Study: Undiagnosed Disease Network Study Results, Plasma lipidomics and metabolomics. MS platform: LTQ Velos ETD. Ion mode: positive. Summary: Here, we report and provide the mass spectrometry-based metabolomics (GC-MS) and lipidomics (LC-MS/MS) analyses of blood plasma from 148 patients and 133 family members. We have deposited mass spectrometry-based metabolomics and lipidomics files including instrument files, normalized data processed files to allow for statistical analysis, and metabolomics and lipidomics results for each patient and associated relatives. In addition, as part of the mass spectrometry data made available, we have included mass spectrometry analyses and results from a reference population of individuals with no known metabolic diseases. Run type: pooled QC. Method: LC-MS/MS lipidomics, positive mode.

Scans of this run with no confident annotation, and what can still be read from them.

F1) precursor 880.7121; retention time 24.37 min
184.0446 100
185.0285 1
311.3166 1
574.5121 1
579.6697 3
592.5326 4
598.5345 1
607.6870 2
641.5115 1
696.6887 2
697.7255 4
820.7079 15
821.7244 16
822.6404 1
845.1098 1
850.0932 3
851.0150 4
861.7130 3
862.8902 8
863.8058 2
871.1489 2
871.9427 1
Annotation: Ion formula probably C52H99NO7P+. A better scan would help confirm this.

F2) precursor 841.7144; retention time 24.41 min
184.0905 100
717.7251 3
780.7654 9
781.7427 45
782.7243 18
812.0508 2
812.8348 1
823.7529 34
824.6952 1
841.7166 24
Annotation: Ion formula probably C49H98N2O6P+. A better scan would help confirm this. Some main peaks are unassigned, so the spectrum may be mixed.

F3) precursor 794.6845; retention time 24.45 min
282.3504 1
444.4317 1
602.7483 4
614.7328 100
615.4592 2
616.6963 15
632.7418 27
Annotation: Composition C48H92NO7+; not identified further. A better scan would help confirm this. Some main peaks are unassigned, so the spectrum may be mixed.

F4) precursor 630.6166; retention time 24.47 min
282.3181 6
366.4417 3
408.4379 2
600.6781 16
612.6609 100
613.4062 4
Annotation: Likely inorganic or metal-containing ion. Confidence 0.80.

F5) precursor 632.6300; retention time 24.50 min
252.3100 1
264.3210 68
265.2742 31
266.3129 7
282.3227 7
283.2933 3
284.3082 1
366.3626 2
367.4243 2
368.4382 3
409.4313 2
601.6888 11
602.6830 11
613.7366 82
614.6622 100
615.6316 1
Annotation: Composition C42H82NO2+; not identified further. A better scan would help confirm this. Some main peaks are unassigned, so the spectrum may be mixed.

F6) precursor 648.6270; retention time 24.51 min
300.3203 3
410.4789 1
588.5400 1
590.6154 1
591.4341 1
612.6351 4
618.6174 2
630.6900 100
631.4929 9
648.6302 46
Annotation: Composition C42H82NO3+; not identified further. A better scan would help confirm this. Some main peaks are unassigned, so the spectrum may be mixed.

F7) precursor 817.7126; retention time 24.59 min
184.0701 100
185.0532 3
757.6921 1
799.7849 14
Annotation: Ion formula probably C47H98N2O6P+. A better scan would help confirm this.

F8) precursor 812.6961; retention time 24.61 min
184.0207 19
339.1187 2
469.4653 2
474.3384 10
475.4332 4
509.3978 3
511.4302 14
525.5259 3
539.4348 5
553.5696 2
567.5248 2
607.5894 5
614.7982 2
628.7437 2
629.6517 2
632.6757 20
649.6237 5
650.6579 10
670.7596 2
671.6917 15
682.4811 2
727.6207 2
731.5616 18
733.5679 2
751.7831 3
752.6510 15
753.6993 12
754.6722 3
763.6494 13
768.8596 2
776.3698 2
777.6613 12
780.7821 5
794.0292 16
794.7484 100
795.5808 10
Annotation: Ion formula probably C48H94NO8+. A better scan would help confirm this.

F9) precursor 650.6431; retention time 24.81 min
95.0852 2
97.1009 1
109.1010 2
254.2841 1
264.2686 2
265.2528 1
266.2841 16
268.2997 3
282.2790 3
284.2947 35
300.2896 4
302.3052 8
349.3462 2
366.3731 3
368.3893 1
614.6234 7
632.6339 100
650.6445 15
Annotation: Tentatively the lipid Cer 42:1;O2 (C42H83NO3, [M+H]+). Confidence 0.67.
Assigned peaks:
  650.6445: precursor
  632.6339: C42H82NO2+ loss of H2O
  614.6234: C42H80NO+ loss of 2 H2O
  302.3052: C18H40NO2+
  300.2896: C18H38NO2+
  284.2947: C18H38NO+
  266.2841: C18H36N+

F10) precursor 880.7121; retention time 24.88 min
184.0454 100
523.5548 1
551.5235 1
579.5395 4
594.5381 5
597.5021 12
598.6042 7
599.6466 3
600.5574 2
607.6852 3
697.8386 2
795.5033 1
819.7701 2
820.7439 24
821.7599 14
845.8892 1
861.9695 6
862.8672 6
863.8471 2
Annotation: Ion formula probably C52H99NO7P+. A better scan would help confirm this.

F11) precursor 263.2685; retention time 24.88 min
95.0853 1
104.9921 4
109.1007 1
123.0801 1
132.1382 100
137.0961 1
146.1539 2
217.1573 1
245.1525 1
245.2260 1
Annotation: Ion formula probably C14H35N2O2+. Confidence 0.74.
Assigned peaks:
  132.1382: C7H18NO+

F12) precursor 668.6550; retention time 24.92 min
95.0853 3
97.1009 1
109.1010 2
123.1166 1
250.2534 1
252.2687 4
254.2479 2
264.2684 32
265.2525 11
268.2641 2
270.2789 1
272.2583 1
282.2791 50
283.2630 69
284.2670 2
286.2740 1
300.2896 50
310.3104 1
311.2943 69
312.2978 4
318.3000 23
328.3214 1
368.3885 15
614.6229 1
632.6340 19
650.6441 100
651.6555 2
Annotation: Probably Cer 42:0;O3, C42H85NO4, as [M+H]+. Confidence 0.75.
Assigned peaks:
  650.6441: C42H84NO3+ loss of H2O
  632.6340: C42H82NO2+ loss of 2 H2O
  368.3885: C24H50NO+
  318.3000: C18H40NO3+
  311.2943: C20H39O2+
  300.2896: C18H38NO2+
  283.2630: C18H35O2+
  282.2791: C18H36NO+
  265.2525: C18H33O+
  264.2684: C18H34N+
  252.2687: C17H34N+

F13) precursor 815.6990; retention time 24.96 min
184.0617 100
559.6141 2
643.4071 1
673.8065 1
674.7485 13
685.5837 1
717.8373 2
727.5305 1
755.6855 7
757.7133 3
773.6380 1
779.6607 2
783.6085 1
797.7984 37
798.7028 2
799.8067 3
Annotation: Ion formula probably C47H96N2O6P+.

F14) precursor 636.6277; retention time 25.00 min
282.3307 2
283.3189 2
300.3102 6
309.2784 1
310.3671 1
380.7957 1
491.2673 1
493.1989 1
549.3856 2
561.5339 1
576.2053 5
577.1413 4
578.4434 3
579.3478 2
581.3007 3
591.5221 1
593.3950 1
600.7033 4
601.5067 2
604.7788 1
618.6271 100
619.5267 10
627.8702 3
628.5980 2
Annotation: Composition C41H82NO3+; not identified further. A better scan would help confirm this. Some main peaks are unassigned, so the spectrum may be mixed.

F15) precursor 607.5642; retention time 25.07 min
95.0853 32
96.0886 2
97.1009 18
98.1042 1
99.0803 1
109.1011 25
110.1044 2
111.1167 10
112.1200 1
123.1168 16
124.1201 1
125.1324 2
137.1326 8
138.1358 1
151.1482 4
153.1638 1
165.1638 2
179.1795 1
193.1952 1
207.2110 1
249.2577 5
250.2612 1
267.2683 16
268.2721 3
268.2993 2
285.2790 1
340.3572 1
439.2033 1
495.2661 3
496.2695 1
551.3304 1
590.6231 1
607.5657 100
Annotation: Composition C39H75O4+; not identified further. Class: Glycerolipids. Confidence 1.00.
Assigned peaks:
  607.5657: precursor
  267.2683: C18H35O+
  249.2577: C18H33+
  165.1638: C12H21+
  151.1482: C11H19+
  137.1326: C10H17+
  125.1324: C9H17+
  123.1168: C9H15+
  111.1167: C8H15+
  109.1011: C8H13+
  97.1009: C7H13+
  95.0853: C7H11+

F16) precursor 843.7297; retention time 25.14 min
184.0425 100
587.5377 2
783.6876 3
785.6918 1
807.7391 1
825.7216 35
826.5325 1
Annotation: Probably SM 44:1;O2, C49H99N2O6P, as [M+H]+. A better scan would help confirm this. Confidence 0.75.
Assigned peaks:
  825.7216: C49H98N2O5P+ loss of H2O
